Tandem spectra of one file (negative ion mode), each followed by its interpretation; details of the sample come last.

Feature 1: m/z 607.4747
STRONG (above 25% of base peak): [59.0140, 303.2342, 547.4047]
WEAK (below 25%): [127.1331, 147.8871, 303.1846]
Ion formula probably C40H63O4-. Retention 878 s. Collision energy 40.
Fragment ions: m/z 303.2342 C20H31O2- | m/z 59.0140 C2H3O2-

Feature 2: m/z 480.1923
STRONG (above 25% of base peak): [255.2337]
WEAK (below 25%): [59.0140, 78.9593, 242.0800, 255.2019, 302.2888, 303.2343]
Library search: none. Ranked ion formulas (unconfirmed): C20H36NO8P2- (94% of fragment height). The spectrum may be mixed. Retention 881 s. Collision energy 40.

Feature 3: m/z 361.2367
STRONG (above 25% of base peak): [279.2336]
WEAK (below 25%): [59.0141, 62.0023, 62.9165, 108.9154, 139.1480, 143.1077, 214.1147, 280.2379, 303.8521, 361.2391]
Ion formula probably C20H34NaO4-. This ion alone may not settle the call. Retention 881 s. Collision energy 40.
Fragment ions: m/z 361.2391 C20H34NaO4- precursor | m/z 279.2336 C18H31O2- (C2H3NaO2 lost) | m/z 59.0141 C2H3O2-

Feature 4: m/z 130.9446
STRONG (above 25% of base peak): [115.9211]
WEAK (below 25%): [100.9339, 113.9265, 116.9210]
Reads as inorganic or metal-containing ion. Retention 877 s. Collision energy 40.

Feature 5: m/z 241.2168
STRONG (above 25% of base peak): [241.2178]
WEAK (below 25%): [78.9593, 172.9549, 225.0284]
Ion formula probably C15H29O2-. This scan alone may not settle the call. Retention 879 s. Collision energy 40.

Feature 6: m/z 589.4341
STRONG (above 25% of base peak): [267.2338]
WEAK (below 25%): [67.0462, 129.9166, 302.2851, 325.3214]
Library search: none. Ranked ion formulas (unconfirmed): C33H57N4O5- (73% of fragment height). Retention 884 s. Collision energy 40.

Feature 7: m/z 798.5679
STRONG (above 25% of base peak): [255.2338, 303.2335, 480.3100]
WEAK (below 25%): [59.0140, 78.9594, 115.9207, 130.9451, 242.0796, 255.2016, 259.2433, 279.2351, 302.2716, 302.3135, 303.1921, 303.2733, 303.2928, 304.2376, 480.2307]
Ion formula probably C44H81NO9P-. This ion alone may not settle the call. Retention 879 s. Collision energy 40.
Fragment ions: m/z 480.3100 C23H47NO7P- | m/z 303.2335 C20H31O2- | m/z 255.2338 C16H31O2- | m/z 78.9594 O3P-

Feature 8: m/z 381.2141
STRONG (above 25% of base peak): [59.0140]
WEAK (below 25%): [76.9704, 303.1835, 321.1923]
Ion formula probably C17H33O9-. This scan alone may not settle the call. Retention 881 s. Collision energy 40.
Fragment ions: m/z 321.1923 C15H29O7- (C2H4O2 lost) | m/z 59.0140 C2H3O2-

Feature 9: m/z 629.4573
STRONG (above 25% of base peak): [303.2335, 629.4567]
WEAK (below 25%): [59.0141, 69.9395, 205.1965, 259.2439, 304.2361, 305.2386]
Ion formula probably C40H62NaO4-. This ion alone may not settle the call. Retention 877 s. Collision energy 40.
Fragment ions: m/z 629.4567 C40H62NaO4- precursor | m/z 303.2335 C20H31O2- | m/z 259.2439 C19H31- | m/z 59.0141 C2H3O2-

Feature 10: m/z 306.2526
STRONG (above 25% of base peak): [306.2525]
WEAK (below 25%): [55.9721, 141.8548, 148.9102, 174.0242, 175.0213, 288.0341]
The ion is C20H33O2-. The selected precursor is its M+1 isotope peak. Retention 882 s. Collision energy 40.

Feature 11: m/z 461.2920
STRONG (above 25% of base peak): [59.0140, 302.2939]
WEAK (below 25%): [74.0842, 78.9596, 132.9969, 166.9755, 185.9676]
Ion formula probably C27H41O6-. This scan alone may not settle the call. Much of the strong signal is not assigned to this ion. Retention 883 s. Collision energy 40.

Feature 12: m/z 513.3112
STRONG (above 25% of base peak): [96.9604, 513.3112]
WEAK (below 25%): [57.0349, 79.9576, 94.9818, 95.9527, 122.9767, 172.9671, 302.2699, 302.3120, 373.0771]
[M-H]- of C24H50O9S; a weak lead is CCCCCCCCCCCCCCOCCOCCOCCOCCOCCOS(=O)(=O)O or something close to it. Retention 882 s. Collision energy 40.
Fragment ions: m/z 513.3112 C24H49O9S- precursor | m/z 122.9767 C2H3O4S- | m/z 96.9604 HO4S- | m/z 57.0349 C3H5O-
Ranked candidates for C24H50O9S [M-H]-: CCCCCCCCCCCCCCOCCOCCOCCOCCOCCOS(=O)(=O)O (26%) | CCCCCCCCCCCCOCC(C)OCC(C)OCCOCCOCCOS(=O)(=O)O (in silico) (4%) | other (70%)

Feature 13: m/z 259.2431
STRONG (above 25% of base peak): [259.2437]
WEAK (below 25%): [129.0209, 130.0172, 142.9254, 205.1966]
The ion is C19H31-. May be an in-source fragment. Retention 877 s. Collision energy 40.

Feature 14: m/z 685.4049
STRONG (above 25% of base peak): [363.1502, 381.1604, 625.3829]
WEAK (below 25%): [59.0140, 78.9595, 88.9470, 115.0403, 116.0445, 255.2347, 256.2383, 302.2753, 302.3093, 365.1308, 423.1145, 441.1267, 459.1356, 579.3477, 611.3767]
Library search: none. Formula: undetermined. Mass differences fit C2H4O2 to 625.3829. Retention 884 s. Collision energy 40.

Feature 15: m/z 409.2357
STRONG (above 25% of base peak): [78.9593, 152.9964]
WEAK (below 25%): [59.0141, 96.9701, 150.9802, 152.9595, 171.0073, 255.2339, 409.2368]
Likely the lipid LPA 16:0 (C19H39O7P, [M-H]-). Retention 886 s. Collision energy 40.
Fragment ions: m/z 409.2368 C19H38O7P- precursor | m/z 152.9964 C3H6O5P- | m/z 96.9701 H2O4P- | m/z 78.9593 O3P- | m/z 59.0141 C2H3O2-

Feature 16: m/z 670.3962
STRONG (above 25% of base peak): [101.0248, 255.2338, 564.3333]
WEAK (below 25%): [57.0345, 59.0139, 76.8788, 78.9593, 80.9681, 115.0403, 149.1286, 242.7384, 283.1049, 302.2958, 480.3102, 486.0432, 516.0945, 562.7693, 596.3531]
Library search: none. Formula: undetermined. Retention 884 s. Collision energy 40.

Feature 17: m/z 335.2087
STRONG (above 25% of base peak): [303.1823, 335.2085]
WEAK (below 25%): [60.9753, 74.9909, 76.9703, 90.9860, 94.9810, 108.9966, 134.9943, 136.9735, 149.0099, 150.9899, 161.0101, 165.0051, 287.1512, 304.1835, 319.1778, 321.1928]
Ion formula probably C16H31O7-. This ion alone may not settle the call. Retention 882 s. Collision energy 40.
Fragment ions: m/z 335.2085 C16H31O7- precursor | m/z 321.1928 C15H29O7- (CH2 lost) | m/z 319.1778 C15H27O7- (CH4 lost) | m/z 303.1823 C15H27O6- (CH4O lost) | m/z 287.1512 C14H23O6- (C2H8O lost) | m/z 165.0051 C4H5O7- (C12H26 lost) | m/z 149.0099 C4H5O6- (C12H26O lost) | m/z 136.9735 C2HO7- (C14H30 lost) | m/z 134.9943 C3H3O6-

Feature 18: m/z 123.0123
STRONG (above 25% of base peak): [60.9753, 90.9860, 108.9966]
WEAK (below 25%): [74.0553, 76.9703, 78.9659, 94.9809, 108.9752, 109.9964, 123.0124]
Ion formula probably C3H7O3S-. Retention 882 s. Collision energy 40.
Fragment ions: m/z 123.0124 C3H7O3S- precursor | m/z 108.9966 C2H5O3S- (CH2 lost) | m/z 94.9809 CH3O3S- (C2H4 lost) | m/z 90.9860 C2H3O2S- (CH4O lost) | m/z 76.9703 CHO2S- (C2H6O lost) | m/z 60.9753 CHOS- (C2H6O2 lost)

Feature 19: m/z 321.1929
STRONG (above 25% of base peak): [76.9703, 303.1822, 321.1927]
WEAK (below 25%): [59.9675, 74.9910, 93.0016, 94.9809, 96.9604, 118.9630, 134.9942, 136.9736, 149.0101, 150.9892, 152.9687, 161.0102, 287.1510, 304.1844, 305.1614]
Ion formula probably C15H29O7-. This ion alone may not settle the call. Retention 882 s. Collision energy 40.
Fragment ions: m/z 321.1927 C15H29O7- precursor | m/z 305.1614 C14H25O7- (CH4 lost) | m/z 303.1822 C15H27O6- (H2O lost) | m/z 287.1510 C14H23O6- (CH6O lost) | m/z 150.9892 C3H3O7- (C12H26 lost) | m/z 149.0101 C4H5O6- (C11H24O lost) | m/z 136.9736 C2HO7- (C13H28 lost) | m/z 134.9942 C3H3O6- (C12H26O lost)

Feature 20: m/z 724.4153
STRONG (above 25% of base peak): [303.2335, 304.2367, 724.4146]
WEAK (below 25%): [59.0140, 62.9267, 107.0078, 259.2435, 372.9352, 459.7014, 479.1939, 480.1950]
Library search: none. Formula: undetermined. Retention 877 s. Collision energy 40.

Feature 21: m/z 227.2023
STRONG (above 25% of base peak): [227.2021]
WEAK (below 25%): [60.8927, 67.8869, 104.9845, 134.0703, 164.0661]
The ion is C14H27O2-. Retention 884 s. Collision energy 40.

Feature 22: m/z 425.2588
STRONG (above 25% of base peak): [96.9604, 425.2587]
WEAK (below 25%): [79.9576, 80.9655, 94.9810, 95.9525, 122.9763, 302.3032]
[M-H]- of C20H42O7S; a weak lead is 2-[2-(2-tetradecoxyethoxy)ethoxy]ethyl hydrogen sulfate, CCCCCCCCCCCCCCOCCOCCOCCOS(=O)(=O)O or something close to it. Likely class: Organic sulfuric acids and derivatives. Retention 878 s. Collision energy 40.
Fragment ions: m/z 425.2587 C20H41O7S- precursor | m/z 122.9763 C2H3O4S- | m/z 96.9604 HO4S-
Ranked candidates for C20H42O7S [M-H]-: 2-[2-(2-tetradecoxyethoxy)ethoxy]ethyl hydrogen sulfate, CCCCCCCCCCCCCCOCCOCCOCCOS(=O)(=O)O (51%) | other (49%)

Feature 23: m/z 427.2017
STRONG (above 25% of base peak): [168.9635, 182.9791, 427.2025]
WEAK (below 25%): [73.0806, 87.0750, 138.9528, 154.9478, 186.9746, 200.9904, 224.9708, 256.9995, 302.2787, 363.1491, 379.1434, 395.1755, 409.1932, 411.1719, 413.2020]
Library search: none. Ranked ion formulas (unconfirmed): C18H35O9S- (63% of fragment height). Mass differences fit CH4O to 395.1755. Retention 882 s. Collision energy 40.

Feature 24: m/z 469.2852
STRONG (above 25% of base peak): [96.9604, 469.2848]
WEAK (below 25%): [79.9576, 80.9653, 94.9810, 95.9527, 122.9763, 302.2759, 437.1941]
[M-H]- of C22H46O8S; a weak lead is CCCCCCCCCCCCCCOCCOCCOCCOCCOS(=O)(=O)O or something close to it. Retention 880 s. Collision energy 40.
Fragment ions: m/z 469.2848 C22H45O8S- precursor | m/z 122.9763 C2H3O4S- | m/z 96.9604 HO4S-
Ranked candidates for C22H46O8S [M-H]-: CCCCCCCCCCCCCCOCCOCCOCCOCCOS(=O)(=O)O (51%) | other (49%)

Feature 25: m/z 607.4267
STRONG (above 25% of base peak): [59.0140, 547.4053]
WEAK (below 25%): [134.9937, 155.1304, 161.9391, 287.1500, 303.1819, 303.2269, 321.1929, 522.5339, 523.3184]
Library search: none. Ranked ion formulas (unconfirmed): C32H63O8S- (81% of fragment height). Under C32H63O8S-: fragment formulas: 547.4053 C30H59O6S-, 321.1929 C15H29O7-, 303.1819 C15H27O6-, 59.0140 C2H3O2-. Mass differences fit C2H4O2 to 547.4053. Retention 881 s. Collision energy 40.

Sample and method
Organism or sample type: Mus musculus
Instrument: Thermo Q Exactive HF hybrid Orbitrap
Preparation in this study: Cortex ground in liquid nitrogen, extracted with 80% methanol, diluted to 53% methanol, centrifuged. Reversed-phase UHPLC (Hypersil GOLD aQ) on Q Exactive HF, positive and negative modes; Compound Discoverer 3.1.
Run details: material: anterior cingulate cortex; genotype: Shank3b knockout; treatment: KO; sample source: Anterior Cingulate Cortex; chromatography: Reversed phase; Thermo Hypersil GOLD aQ (100 x 2.1mm,1.9um)
Title: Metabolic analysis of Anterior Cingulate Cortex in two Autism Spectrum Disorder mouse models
